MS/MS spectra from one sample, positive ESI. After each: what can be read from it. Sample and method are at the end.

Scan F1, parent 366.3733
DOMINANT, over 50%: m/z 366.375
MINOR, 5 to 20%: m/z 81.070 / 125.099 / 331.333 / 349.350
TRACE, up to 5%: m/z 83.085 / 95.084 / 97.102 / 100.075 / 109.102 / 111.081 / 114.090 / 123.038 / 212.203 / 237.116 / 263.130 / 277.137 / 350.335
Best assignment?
Ion formula C24H48NO+; adduct and structure open. Observed at 12.1 min.

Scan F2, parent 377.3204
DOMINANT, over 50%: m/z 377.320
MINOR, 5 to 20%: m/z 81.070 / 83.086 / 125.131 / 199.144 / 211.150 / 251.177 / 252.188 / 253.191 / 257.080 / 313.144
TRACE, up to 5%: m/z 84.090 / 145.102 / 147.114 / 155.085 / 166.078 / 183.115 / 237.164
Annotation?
Ion formula probably C28H41+. A better scan would help confirm this. Observed at 12.1 min.

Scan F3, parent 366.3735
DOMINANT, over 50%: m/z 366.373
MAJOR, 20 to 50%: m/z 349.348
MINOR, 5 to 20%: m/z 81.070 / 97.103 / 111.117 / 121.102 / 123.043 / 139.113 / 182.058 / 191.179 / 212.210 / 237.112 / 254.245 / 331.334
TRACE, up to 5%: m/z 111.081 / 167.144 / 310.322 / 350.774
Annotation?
Ion formula probably C24H48NO+. Observed at 12.2 min.

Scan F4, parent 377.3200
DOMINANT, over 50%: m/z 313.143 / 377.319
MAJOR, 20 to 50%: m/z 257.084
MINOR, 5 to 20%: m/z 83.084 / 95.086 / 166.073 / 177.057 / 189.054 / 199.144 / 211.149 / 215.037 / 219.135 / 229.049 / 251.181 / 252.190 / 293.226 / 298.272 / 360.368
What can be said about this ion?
Likely formula C28H44O2 ([M+H-2H2O]+, ion C28H41+). Much of the strong signal is not assigned to this ion. Observed at 12.2 min.

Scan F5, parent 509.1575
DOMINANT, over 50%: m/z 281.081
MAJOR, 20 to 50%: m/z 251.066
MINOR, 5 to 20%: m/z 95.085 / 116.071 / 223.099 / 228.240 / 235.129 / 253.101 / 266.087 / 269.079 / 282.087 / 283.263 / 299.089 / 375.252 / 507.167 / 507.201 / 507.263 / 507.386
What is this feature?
By mass alone: 116.071 C5H10NO2+, 95.085 C7H11+. No confident formula. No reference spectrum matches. Observed at 12.2 min.

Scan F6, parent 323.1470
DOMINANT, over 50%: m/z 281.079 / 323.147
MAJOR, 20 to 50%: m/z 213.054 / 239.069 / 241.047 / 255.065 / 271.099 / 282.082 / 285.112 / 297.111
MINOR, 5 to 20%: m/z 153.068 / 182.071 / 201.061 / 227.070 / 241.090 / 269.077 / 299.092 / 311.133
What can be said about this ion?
Ion formula probably C15H24NaO6+. This spectrum alone may not be enough to confirm it. Much of the strong signal is not assigned to this ion. Observed at 12.2 min.

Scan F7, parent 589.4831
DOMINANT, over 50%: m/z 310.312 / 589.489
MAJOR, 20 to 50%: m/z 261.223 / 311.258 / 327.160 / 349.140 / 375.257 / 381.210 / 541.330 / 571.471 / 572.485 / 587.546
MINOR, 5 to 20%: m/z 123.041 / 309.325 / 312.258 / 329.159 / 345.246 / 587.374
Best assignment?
Mass differences fit H2O to 571.471. No confident formula. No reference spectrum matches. Observed at 12.2 min.

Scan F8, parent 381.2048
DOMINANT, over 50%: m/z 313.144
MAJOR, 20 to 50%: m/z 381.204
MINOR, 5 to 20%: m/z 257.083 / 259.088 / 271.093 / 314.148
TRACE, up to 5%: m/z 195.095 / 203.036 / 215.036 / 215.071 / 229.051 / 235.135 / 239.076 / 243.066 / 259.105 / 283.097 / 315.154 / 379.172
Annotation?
Ion formula probably C22H30NaO4+. A better scan would help confirm this. Observed at 12.3 min.

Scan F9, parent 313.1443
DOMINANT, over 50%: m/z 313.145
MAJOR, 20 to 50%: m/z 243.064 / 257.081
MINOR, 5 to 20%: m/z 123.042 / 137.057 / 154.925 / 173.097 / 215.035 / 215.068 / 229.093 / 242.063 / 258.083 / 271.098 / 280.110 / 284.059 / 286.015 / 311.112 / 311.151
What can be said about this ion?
Likely formula C19H20O4 ([M+H]+, ion C19H21O4+). Observed at 12.3 min.

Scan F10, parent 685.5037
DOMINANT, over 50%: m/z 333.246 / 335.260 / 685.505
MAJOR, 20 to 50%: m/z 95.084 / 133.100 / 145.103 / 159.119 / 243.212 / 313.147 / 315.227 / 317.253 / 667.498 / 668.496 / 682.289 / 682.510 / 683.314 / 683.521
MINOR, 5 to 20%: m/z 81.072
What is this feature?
Ion formula probably C42H69O7+. A better scan would help confirm this. Observed at 12.3 min.

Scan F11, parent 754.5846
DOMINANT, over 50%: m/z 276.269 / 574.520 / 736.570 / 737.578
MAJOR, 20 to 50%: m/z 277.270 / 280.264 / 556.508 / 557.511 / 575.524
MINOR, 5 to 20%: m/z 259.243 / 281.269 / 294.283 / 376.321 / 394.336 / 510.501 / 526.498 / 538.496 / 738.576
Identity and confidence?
A weak lead: HexCer 37:3;O3, C43H79NO9, [M+H]+. A better scan would help confirm this. Observed at 12.3 min.
Fragment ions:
276.269: C19H34N+
280.264: C18H34NO+
376.321: C24H42NO2+
526.498: C36H64NO+
556.508: C37H66NO2+
557.511: C34H69O5+
574.520: C37H68NO3+
736.570: C43H78NO8+ (loss of H2O)
737.578: C43H79NO8+•

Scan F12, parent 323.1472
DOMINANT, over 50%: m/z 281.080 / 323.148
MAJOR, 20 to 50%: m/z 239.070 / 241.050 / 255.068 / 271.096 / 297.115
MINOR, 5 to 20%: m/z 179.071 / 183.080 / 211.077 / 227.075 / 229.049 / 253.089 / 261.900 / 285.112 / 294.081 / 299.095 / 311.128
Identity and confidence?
No confident formula. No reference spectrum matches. Observed at 12.3 min.

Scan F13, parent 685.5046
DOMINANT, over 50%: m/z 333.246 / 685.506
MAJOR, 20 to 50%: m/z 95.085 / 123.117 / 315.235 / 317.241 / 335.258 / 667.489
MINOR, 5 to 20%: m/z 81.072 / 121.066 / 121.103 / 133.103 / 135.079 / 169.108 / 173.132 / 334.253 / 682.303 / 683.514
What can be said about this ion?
Ion formula probably C42H69O7+. A better scan would help confirm this. Observed at 12.3 min.

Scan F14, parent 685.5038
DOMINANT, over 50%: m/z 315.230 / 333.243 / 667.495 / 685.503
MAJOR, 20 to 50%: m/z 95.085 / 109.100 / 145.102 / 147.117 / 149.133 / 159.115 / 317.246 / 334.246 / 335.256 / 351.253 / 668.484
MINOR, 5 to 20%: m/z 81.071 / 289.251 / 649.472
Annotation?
Ion formula probably C42H69O7+. Observed at 12.3 min.
Fragment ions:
81.071: C6H9+
95.085: C7H11+
109.100: C8H13+
145.102: C11H13+
147.117: C11H15+
149.133: C11H17+
315.230: C21H31O2+
317.246: C21H33O2+
333.243: C21H33O3+
351.253: C21H35O4+
667.495: C42H67O6+ (loss of H2O)
685.503: C42H69O7+ precursor

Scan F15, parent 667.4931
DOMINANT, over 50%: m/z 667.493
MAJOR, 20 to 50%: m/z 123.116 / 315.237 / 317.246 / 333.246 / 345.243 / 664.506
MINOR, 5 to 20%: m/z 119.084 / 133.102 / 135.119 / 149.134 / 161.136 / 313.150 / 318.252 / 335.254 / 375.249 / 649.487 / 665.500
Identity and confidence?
Ion formula probably C42H67O6+. A better scan would help confirm this. Observed at 12.3 min.

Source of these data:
Source: Citrus sinensis
MS platform: maXis 4G
Preparation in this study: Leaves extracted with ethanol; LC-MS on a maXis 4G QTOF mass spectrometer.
Method: maXis 4G LC-MS
Extract: ethanol
Material: leaf
Dataset: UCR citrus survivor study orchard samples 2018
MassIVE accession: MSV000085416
